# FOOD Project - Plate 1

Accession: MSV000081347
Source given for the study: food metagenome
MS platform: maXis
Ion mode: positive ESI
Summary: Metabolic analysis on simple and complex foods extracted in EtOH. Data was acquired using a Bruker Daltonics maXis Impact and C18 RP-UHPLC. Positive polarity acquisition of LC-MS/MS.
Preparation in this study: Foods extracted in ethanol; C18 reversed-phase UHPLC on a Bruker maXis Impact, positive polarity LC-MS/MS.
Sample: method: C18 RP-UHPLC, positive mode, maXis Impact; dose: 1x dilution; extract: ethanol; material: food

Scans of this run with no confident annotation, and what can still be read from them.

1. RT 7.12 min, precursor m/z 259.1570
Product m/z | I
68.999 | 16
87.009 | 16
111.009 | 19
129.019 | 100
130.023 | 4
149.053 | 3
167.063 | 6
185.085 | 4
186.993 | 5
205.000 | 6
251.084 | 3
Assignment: Small ions: 87.009 C3H3O3+.

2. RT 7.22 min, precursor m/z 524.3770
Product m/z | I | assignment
86.097 | 4 | C5H12N+
104.108 | 23 | C5H14NO+
125.001 | 6 | C2H6O4P+
184.076 | 100 | C12H10NO+
185.079 | 6 | 
258.113 | 3 | 
341.309 | 4 | 
506.367 | 5 | 
524.377 | 24 | precursor
Assignment: Ion formula C26H55NO7P+; adduct and structure open. Likely class: Glycerophospholipids. This scan alone may not settle the call. (p = 0.90)

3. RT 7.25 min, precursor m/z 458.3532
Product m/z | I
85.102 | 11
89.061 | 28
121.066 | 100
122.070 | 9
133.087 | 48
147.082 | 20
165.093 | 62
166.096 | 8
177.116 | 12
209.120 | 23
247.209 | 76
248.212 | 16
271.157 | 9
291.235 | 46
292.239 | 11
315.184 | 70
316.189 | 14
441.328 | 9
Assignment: Small ions: 121.066 C8H9O+, 89.061 C4H9O2+, 85.102 C6H13+. Possible markers: 89.061 (polyethylene glycol unit).

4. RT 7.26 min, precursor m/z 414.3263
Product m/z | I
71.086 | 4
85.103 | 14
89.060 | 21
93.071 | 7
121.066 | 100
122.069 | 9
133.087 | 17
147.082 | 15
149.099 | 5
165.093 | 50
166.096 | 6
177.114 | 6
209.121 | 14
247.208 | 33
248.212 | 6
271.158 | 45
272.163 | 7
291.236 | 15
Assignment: Small ions: 93.071 C7H9+, 89.060 C4H9O2+. Possible markers: 89.060 (polyethylene glycol unit).

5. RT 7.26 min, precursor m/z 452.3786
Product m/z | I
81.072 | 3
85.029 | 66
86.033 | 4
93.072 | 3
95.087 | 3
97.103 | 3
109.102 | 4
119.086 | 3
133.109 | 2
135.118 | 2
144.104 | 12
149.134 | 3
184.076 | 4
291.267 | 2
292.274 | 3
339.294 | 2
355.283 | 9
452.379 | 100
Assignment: Small ions: 109.102 C8H13+, 85.029 C4H5O2+.

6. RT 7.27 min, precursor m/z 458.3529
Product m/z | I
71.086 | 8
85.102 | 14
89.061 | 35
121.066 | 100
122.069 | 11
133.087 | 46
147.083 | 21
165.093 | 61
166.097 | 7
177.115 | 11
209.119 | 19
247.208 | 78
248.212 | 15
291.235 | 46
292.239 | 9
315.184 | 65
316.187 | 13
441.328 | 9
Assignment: Ion formula C25H48NO6+; adduct and structure open. This scan alone may not settle the call. Some main peaks are unassigned, so the spectrum may be mixed.

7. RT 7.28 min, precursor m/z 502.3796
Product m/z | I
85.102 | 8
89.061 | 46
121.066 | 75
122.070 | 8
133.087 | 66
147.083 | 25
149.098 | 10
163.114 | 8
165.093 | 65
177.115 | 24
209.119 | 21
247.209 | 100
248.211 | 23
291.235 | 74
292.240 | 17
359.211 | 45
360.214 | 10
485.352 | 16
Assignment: Ion formula probably C27H52NO7+. This scan alone may not settle the call.

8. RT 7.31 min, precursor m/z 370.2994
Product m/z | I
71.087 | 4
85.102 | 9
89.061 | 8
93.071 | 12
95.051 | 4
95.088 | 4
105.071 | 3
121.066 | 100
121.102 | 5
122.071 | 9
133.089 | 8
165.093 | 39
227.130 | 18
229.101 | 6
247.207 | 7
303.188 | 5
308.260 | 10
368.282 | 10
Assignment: Small ions: 93.071 C7H9+, 89.061 C4H9O2+, 85.102 C6H13+.

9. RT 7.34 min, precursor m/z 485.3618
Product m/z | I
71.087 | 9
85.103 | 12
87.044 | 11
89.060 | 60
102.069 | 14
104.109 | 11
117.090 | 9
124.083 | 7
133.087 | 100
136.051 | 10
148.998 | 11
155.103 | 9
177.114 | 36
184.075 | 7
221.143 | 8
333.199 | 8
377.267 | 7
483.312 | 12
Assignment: Small ions: 89.060 C4H9O2+, 87.044 C4H7O2+. Possible markers: 89.060 (polyethylene glycol unit).

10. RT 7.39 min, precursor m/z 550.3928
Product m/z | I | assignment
86.098 | 4 | C5H12N+
104.108 | 25 | C5H14NO+
125.000 | 6 | C2H6O4P+
184.076 | 100 | C12H10NO+
185.078 | 5 | 
258.113 | 3 | 
367.324 | 4 | 
532.383 | 4 | 
533.386 | 2 | 
550.391 | 25 | precursor
Assignment: Lipid LPC 20:1 (C28H56NO7P, [M+H]+); chains and positions are not fixed. This scan alone may not settle the call. (p = 0.91)

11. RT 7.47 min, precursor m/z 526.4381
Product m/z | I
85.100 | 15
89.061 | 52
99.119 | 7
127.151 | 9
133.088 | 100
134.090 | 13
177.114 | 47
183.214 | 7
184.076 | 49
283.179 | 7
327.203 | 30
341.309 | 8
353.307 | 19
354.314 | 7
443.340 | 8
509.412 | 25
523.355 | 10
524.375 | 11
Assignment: Mass differences fit NH3 to 509.412. Small ions: 89.061 C4H9O2+, 85.100 C6H13+. Possible markers: 89.061 (polyethylene glycol unit).

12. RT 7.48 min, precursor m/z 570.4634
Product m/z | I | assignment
85.103 | 10 | 
89.061 | 47 | C4H9O2+
117.093 | 5 | 
127.151 | 7 | 
133.087 | 85 | C6H13O3+
134.093 | 7 | 
177.114 | 44 | 
183.211 | 8 | C13H27+
221.141 | 8 | 
315.295 | 7 | 
371.234 | 14 | 
372.233 | 6 | 
487.366 | 100 | 
488.369 | 39 | 
489.370 | 8 | 
553.436 | 16 | C29H61O9+ (loss of NH3)
554.438 | 6 | 
570.463 | 8 | precursor
Assignment: Ion formula probably C29H64NO9+. This scan alone may not settle the call. (p = 0.85)

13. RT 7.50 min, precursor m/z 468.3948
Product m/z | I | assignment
71.086 | 7 | C5H11+
85.103 | 10 | C6H13+
89.061 | 100 | 
99.118 | 6 | C7H15+
121.065 | 9 | C8H9O+
133.087 | 97 | 
165.094 | 12 | 
169.199 | 10 | 
177.114 | 35 | 
195.123 | 6 | C8H19O5+
221.139 | 7 | 
239.149 | 10 | C10H23O6+
261.220 | 8 | 
283.180 | 22 | 
284.180 | 5 | 
294.319 | 18 | 
315.187 | 10 | 
451.367 | 12 | C24H51O7+ (loss of NH3)
Assignment: Ion formula probably C24H54NO7+. Likely class: Organooxygen compounds. This scan alone may not settle the call. (p = 0.72)

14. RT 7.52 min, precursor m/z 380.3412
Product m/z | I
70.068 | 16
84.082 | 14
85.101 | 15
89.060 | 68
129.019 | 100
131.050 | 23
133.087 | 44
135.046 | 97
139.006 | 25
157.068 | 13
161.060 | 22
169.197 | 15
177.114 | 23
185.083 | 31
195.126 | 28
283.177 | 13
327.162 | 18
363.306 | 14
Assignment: Small ions: 169.197 C12H25+, 89.060 C4H9O2+, 85.101 C6H13+, 84.082 C5H10N+. Possible markers: 89.060 (polyethylene glycol unit).

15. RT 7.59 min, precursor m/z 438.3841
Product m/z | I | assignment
85.103 | 16 | 
89.061 | 93 | 
98.986 | 18 | 
127.015 | 14 | 
133.087 | 100 | 
151.098 | 19 | C6H15O4+
152.996 | 13 | 
155.012 | 37 | 
162.980 | 18 | 
177.113 | 30 | 
180.992 | 61 | 
183.044 | 25 | 
184.076 | 15 | 
239.150 | 64 | C10H23O6+
313.278 | 59 | 
381.313 | 16 | 
421.356 | 24 | C23H49O6+ (loss of NH3)
435.395 | 13 | 
Assignment: Ion C23H52NO6+, likely [M+NH4]+ of C23H48O6; structure open. This scan alone may not settle the call. (p = 0.71).
Chance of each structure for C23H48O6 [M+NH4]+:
2-[2-[2-[2-(2-tridecoxyethoxy)ethoxy]ethoxy]ethoxy]ethanol, CCCCCCCCCCCCCOCCOCCOCCOCCOCCO 0.32
something else 0.68

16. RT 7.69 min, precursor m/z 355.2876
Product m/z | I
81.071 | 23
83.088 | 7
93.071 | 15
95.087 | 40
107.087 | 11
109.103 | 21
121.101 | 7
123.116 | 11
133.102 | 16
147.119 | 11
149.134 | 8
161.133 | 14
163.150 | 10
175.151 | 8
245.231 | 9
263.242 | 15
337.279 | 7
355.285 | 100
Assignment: Ion formula probably C21H39O4+. This scan alone may not settle the call.

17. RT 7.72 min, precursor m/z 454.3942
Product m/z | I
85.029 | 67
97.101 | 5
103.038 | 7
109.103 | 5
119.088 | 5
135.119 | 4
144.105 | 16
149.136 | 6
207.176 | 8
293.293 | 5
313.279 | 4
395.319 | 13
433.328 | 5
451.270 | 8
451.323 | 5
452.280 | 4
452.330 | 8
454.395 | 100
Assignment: Mass differences fit C3H9N to 395.319. Small ions: 103.038 C4H7O3+, 97.101 C7H13+, 85.029 C4H5O2+.

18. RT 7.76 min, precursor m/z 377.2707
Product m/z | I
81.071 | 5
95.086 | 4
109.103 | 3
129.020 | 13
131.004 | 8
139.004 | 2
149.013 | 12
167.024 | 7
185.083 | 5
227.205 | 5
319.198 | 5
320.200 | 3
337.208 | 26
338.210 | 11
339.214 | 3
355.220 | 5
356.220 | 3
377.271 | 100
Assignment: Small ions: 95.086 C7H11+, 81.071 C6H9+.

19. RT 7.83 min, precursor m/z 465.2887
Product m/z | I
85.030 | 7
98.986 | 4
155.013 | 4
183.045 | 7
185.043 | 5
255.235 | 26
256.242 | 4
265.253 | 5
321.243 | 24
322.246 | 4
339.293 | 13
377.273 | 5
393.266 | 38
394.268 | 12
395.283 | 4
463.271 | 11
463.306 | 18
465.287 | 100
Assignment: Small ions: 85.030 C4H5O2+.

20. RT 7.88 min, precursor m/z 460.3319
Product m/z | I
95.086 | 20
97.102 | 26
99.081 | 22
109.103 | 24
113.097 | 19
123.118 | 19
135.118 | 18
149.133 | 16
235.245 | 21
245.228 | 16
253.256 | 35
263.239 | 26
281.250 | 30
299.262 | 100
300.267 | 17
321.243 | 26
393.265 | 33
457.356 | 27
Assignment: Small ions: 149.133 C11H17+, 135.118 C10H15+, 123.118 C9H15+, 109.103 C8H13+, 97.102 C7H13+, 95.086 C7H11+.

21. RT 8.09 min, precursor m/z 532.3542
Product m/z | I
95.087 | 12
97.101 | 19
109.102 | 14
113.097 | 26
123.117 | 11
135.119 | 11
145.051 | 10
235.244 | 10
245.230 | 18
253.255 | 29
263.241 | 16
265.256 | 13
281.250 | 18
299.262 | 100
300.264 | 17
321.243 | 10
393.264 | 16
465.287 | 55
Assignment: Small ions: 123.117 C9H15+, 113.097 C7H13O+, 109.102 C8H13+, 97.101 C7H13+, 95.087 C7H11+.

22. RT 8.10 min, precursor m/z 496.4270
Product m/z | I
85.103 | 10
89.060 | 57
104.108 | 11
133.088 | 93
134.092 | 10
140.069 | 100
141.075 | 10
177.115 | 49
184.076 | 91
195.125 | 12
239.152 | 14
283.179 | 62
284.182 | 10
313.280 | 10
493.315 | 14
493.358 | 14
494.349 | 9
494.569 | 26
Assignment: Small ions: 104.108 C5H14NO+, 89.060 C4H9O2+. Possible markers: 89.060 (polyethylene glycol unit).

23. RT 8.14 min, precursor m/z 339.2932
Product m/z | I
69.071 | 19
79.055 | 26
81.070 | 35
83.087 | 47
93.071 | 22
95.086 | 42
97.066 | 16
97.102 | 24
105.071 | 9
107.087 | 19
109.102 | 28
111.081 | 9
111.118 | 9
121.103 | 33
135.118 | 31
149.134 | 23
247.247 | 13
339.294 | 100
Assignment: Small ions: 149.134 C11H17+, 135.118 C10H15+, 121.103 C9H13+, 111.118 C8H15+, 109.102 C8H13+, 107.087 C8H11+, 97.102 C7H13+, 95.086 C7H11+, 93.071 C7H9+, 81.070 C6H9+, 79.055 C6H7+.

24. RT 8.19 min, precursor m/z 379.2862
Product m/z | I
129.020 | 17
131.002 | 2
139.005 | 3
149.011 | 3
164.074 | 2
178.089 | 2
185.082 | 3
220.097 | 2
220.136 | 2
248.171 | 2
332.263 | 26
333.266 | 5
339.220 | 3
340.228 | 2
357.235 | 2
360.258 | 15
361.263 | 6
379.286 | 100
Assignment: Ion formula probably C21H40NaO4+. This ion alone may not settle the call.

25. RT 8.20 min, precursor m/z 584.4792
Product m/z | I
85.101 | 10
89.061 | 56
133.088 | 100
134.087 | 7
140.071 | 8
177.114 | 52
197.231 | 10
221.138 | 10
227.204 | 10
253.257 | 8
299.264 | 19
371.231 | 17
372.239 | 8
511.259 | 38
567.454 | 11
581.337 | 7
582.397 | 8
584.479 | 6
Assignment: Mass differences fit NH3 to 567.454. Small ions: 89.061 C4H9O2+, 85.101 C6H13+. Possible markers: 89.061 (polyethylene glycol unit).
